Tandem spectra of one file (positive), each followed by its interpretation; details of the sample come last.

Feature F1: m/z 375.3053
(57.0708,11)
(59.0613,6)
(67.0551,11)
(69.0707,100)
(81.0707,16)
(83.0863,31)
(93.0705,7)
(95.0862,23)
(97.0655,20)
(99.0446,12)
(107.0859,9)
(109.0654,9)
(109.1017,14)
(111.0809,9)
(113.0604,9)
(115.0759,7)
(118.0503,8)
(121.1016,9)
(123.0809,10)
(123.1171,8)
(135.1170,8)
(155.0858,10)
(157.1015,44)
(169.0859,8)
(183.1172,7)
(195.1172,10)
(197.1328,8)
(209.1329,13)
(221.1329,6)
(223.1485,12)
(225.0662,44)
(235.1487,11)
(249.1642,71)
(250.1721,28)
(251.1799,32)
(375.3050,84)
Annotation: Low-mass fragments fit 157.1015 C12H13+, 155.0858 C12H11+, 135.1170 C10H15+, 123.1171 C9H15+, 123.0809 C8H11O+, 121.1016 C9H13+, 118.0503 C4H8NO3+, 115.0759 C6H11O2+, 113.0604 C6H9O2+, 111.0809 C7H11O+, 109.1017 C8H13+, 109.0654 C7H9O+, 107.0859 C8H11+, 99.0446 C5H7O2+, 97.0655 C6H9O+, 95.0862 C7H11+, 93.0705 C7H9+. No confident formula. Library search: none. tR 2887 s.

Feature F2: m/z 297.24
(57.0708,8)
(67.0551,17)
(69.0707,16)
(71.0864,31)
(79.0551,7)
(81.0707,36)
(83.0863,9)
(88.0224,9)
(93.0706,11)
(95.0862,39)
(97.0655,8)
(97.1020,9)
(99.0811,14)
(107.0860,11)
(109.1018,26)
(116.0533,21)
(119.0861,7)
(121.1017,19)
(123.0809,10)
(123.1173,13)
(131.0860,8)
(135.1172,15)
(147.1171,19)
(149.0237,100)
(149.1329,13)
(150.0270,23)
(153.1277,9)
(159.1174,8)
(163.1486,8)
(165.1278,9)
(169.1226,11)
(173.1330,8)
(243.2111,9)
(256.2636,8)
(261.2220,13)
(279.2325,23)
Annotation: Low-mass fragments fit 95.0862 C7H11+. No confident formula. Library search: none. tR 2887 s.

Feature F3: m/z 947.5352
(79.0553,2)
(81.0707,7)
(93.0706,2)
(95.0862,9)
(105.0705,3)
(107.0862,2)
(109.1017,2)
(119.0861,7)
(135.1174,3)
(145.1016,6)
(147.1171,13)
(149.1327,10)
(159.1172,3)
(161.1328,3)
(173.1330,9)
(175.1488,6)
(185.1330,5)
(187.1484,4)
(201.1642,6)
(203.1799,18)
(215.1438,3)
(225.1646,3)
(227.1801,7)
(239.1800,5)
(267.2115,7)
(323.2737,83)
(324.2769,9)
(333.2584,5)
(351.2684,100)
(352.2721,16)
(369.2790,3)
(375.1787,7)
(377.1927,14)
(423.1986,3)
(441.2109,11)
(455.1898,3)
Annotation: Low-mass fragments fit 173.1330 C13H17+, 149.1327 C11H17+, 147.1171 C11H15+, 145.1016 C11H13+, 119.0861 C9H11+, 95.0862 C7H11+. No confident formula. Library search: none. tR 2888 s.

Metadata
Organism or sample type: Aspergillus terreus
MS platform: Q Exactive
Title: FAC-MS A terreus
Accession: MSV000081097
